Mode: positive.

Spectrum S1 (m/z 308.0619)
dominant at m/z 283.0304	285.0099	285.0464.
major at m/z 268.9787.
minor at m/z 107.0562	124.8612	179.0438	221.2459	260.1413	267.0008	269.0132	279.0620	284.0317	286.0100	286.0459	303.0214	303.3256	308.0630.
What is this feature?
Reads as metal adduct ion. RT = 14.7 min

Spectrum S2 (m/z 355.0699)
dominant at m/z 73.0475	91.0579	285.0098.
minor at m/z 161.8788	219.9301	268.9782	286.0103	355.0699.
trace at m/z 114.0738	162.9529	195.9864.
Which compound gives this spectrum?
Reads as siloxane background ion. RT = 14.7 min

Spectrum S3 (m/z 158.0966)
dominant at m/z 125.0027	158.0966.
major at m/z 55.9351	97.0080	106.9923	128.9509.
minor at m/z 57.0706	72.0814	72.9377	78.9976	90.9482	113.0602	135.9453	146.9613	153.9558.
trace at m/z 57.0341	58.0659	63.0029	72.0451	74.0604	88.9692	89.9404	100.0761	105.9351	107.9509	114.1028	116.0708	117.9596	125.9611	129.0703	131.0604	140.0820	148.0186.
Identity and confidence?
Ion formula C11H12N+; adduct and structure open. A better scan would help confirm this. Some main peaks are unassigned, so the spectrum may be mixed. RT = 14.6 min

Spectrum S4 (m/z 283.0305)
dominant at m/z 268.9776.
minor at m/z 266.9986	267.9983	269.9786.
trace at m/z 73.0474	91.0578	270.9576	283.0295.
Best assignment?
Reads as inorganic or metal-containing ion. RT = 14.8 min

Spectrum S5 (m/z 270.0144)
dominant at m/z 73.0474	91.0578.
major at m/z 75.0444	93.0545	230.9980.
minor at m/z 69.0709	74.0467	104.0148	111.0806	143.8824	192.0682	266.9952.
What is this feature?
Reads as siloxane background ion. A better scan would help confirm this. RT = 14.9 min

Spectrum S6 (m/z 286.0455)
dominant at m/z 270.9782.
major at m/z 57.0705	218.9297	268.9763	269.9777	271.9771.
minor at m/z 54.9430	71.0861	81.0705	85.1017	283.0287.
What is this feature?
Reads as inorganic or metal-containing ion. RT = 14.7 min

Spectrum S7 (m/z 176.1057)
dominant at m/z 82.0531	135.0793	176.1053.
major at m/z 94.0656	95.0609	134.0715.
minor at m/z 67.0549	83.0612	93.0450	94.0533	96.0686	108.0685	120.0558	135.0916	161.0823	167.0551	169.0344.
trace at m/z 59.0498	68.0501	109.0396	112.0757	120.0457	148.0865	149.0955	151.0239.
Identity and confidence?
Fragments with one fitting formula: 161.0823 C8H9N4+, 135.0916 C8H11N2+, 134.0715 C7H8N3+, 120.0558 C6H6N3+, 94.0656 C6H8N+. RT = 14.7 min

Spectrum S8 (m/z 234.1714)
dominant at m/z 137.0823 [C6H9N4+ (C6H11N lost)]	161.0823 [C8H9N4+ (C4H11N lost)].
major at m/z 57.0706 [C4H9+]	178.1089 [C8H12N5+ (C4H8 lost)]	234.1699 [precursor].
minor at m/z 95.0610 [C5H7N2+]	96.0560 [C4H6N3+]	120.0559 [C6H6N3+]	179.0924	193.1447 [C10H17N4+ (C2H3N lost)]	211.0275	227.0225.
trace at m/z 68.0502 [C4H6N+]	69.0454 [C3H5N2+]	93.0452	98.0971 [C6H12N+]	110.0715	121.0634	162.0858	179.1084	193.1087.
Annotation?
Likely formula C12H19N5 ([M+H]+, ion C12H20N5+). RT = 14.8 min

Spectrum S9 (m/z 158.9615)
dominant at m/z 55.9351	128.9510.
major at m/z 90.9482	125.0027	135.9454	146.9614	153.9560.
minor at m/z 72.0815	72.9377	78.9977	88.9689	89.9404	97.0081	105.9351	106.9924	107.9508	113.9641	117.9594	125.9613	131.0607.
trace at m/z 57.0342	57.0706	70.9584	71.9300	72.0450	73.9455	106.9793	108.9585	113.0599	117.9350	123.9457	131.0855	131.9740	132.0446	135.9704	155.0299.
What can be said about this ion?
Reads as inorganic or metal-containing ion. RT = 14.6 min

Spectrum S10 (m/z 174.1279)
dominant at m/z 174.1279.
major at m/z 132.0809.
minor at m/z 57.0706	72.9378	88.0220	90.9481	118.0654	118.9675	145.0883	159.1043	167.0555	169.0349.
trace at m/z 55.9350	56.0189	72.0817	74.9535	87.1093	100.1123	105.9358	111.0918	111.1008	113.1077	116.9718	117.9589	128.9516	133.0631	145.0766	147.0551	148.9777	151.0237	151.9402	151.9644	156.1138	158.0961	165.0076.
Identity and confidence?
Tentatively 2,2,4-Trimethyl-1,2-dihydroquinoline, CC1=CC(C)(C)Nc2ccccc21 (C12H15N, [M+H]+). RT = 14.6 min

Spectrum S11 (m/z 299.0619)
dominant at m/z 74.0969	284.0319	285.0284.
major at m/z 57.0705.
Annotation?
Reads as metal adduct ion. A better scan would help confirm this. RT = 14.5 min

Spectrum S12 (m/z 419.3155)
dominant at m/z 71.0862 [C5H11+]	149.0233 [C8H5O3+].
major at m/z 57.0706 [C4H9+]	85.1017 [C6H13+].
trace at m/z 150.0263	167.0337	211.0085	310.8306.
What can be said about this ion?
Likely formula C26H42O4 ([M+H]+, ion C26H43O4+). Class: Benzene and substituted derivatives. RT = 14.8 min.
Chance of each structure for C26H42O4 [M+H]+: Diisononyl phthalate, CC(C)CCCCCCOC(=O)c1ccccc1C(=O)OCCCCCCC(C)C (30%); Bis(3,5,5-trimethylhexyl) phthalate, CC(CCOC(=O)c1ccccc1C(=O)OCCC(C)CC(C)(C)C)CC(C)(C)C (5%); bis(2,4-dimethylheptyl) benzene-1,2-dicarboxylate, CCCC(C)CC(C)COC(=O)c1ccccc1C(=O)OCC(C)CC(C)CCC (3%); not listed (62%)

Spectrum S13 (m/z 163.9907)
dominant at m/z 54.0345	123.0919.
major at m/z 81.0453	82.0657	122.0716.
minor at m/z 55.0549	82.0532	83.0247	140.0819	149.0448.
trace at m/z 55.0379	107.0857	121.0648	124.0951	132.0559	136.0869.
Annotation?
Reads as inorganic or metal-containing ion. A better scan would help confirm this. RT = 14.7 min

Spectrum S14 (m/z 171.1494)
dominant at m/z 72.0451 [C3H6NO+ (C6H13N lost)]	89.0715 [C3H9N2O+ (C6H10 lost)]	171.1493 [precursor].
major at m/z 83.0862 [C6H11+ (C3H8N2O lost)].
minor at m/z 55.0550 [C4H7+]	72.0815 [C4H10N+ (C5H9NO lost)]	73.0475	91.0580	111.0920 [C6H11N2+ (C3H8O lost)]	116.9724	147.9688.
trace at m/z 69.0704	70.0657 [C4H8N+]	83.0609	86.0600	89.9640	92.0499	100.0876	109.0760	113.1076 [C6H13N2+ (C3H6O lost)]	154.0974	154.1346	165.9792.
Annotation?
Likely formula C9H18N2O ([M+H]+, ion C9H19N2O+). RT = 14.3 min.
Chance of each structure for C9H18N2O [M+H]+: 3-Cyclohexyl-1,1-dimethylurea, CN(C)C(=O)NC1CCCCC1 (15%); not listed (85%)

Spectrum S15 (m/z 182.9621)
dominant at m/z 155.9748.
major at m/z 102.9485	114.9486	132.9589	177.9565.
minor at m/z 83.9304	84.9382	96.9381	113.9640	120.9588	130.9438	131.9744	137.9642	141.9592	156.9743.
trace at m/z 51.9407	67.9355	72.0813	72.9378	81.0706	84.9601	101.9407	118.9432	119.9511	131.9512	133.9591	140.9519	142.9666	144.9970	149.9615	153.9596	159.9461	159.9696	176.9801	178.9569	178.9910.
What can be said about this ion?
Reads as inorganic or metal-containing ion. RT = 14.6 min

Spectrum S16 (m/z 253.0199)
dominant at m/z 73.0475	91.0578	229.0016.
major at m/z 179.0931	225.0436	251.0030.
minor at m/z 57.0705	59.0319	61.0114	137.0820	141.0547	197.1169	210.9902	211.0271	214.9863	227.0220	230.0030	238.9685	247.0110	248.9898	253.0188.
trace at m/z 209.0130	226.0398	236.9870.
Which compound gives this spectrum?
Likely iron adduct ion: FeC7H17O4S+. RT = 15.0 min

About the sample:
Instrument: Q Exactive HF
Preparation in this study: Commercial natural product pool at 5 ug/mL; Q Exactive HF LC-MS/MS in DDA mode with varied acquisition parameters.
Method: DDA, isolation window setting 2
Dose: 5 ug/mL
Material: commercial natural products pool
Title: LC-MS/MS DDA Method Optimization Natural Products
